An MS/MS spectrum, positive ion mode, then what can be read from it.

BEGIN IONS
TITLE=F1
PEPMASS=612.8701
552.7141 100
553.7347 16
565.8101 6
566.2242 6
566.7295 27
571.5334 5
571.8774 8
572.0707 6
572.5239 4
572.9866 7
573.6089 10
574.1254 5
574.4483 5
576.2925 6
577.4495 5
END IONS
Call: Likely inorganic or metal-containing ion. Observed at 18.9 min.

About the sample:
Organism or sample type: Fungi
Instrument: amaZon X
Preparation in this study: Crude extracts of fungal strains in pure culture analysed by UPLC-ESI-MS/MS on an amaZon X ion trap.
This injection: material: crude extract of pure fungal culture; setting: root endosphere isolate; method: UPLC-ESI-MS/MS, amaZon X
Title: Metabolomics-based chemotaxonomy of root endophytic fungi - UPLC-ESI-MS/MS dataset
